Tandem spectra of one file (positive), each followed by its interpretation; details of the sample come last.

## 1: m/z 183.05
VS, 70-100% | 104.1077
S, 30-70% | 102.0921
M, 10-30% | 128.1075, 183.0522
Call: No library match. Formula: undetermined. Retention time: 5.5 min.

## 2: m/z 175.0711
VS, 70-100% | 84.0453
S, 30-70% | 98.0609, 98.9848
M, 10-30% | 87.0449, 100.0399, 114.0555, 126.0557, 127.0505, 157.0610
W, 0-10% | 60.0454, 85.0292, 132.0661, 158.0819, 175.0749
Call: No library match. Formula: undetermined. Small ions: 157.0610 C6H9N2O3+, 127.0505 C5H7N2O2+, 126.0557 C6H8NO2+, 114.0555 C5H8NO2+, 100.0399 C4H6NO2+, 98.0609 C5H8NO+, 87.0449 C4H7O2+, 84.0453 C4H6NO+. Retention time: 5.6 min.

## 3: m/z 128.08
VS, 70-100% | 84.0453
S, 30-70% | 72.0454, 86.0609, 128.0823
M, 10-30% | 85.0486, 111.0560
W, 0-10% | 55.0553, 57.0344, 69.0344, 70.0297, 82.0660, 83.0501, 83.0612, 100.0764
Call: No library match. Formula: undetermined. Retention time: 5.7 min.

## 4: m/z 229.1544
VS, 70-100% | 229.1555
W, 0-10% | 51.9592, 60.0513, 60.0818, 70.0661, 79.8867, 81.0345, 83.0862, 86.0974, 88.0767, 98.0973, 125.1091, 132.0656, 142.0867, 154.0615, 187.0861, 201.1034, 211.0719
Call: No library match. Formula: undetermined. Small ions: 132.0656 C5H10NO3+, 98.0973 C6H12N+, 88.0767 C4H10NO+, 86.0974 C5H12N+, 83.0862 C6H11+, 81.0345 C5H5O+, 70.0661 C4H8N+, 60.0818 C3H10N+. Retention time: 5.7 min.

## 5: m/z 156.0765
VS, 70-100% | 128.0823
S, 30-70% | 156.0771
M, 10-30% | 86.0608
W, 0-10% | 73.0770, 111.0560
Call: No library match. Formula: undetermined. Small ions: 128.0823 C5H10N3O+, 111.0560 C5H7N2O+, 86.0608 C4H8NO+. Retention time: 5.8 min.

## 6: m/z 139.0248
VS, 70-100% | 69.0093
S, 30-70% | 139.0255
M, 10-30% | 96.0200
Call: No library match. Formula: undetermined. Small ions: 69.0093 C2HN2O+. Retention time: 5.9 min.

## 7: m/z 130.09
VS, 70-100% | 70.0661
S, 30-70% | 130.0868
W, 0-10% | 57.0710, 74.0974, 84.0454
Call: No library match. Formula: undetermined. Retention time: 6.0 min.

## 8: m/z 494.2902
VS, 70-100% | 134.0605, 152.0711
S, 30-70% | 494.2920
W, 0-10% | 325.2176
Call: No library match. Formula: undetermined. Retention time: 6.0 min.

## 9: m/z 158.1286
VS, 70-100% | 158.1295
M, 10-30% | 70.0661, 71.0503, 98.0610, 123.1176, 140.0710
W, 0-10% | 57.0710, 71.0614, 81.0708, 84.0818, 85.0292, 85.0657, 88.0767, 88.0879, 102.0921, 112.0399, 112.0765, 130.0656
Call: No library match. Formula: undetermined. Small ions: 112.0765 C6H10NO+, 98.0610 C5H8NO+, 88.0879 C3H10N3+, 88.0767 C4H10NO+, 84.0818 C5H10N+, 71.0614 C3H7N2+, 71.0503 C4H7O+, 70.0661 C4H8N+. Retention time: 6.4 min.

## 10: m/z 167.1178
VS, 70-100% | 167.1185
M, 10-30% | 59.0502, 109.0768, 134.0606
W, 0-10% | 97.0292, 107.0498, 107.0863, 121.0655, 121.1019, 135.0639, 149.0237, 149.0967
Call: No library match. Formula: undetermined. Small ions: 121.1019 C9H13+, 121.0655 C8H9O+, 109.0768 C6H9N2+, 107.0863 C8H11+, 107.0498 C7H7O+, 59.0502 C3H7O+. Retention time: 6.5 min.

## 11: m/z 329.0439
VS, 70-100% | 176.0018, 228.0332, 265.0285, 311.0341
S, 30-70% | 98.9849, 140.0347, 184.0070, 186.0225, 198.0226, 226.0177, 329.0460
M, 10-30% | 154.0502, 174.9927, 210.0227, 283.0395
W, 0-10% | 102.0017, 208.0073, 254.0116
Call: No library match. Formula: undetermined. Small ions: 140.0347 C6H6NO3+. Retention time: 6.6 min.

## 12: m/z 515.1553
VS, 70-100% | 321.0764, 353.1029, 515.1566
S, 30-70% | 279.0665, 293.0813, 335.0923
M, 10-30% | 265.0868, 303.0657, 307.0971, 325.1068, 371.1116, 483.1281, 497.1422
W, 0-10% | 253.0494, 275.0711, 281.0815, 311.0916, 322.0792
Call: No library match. Formula: undetermined. Retention time: 6.8 min.

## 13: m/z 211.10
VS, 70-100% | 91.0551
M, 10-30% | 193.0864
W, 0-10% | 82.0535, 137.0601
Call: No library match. Formula: undetermined. Small ions: 91.0551 C7H7+. Retention time: 7.0 min.

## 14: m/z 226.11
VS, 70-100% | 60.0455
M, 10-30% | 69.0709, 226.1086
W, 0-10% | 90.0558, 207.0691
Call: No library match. Formula: undetermined. Small ions: 90.0558 C3H8NO2+, 69.0709 C5H9+, 60.0455 C2H6NO+. Retention time: 7.0 min.

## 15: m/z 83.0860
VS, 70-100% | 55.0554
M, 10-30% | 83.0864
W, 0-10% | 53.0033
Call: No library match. Formula: undetermined. Small ions: 55.0554 C4H7+. Retention time: 7.1 min.

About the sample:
Organism: Geodermatophilaceae_bacterium
Mass spectrometer: Q Exactive
Preparation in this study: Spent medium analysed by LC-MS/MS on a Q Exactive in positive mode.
This injection: material: spent medium; method: Q Exactive, positive mode, LC-MS/MS; treatment: bacterial isolate incubation in plant exudates; strain: URHA0031
Dataset: Avena isolates exudates uptake
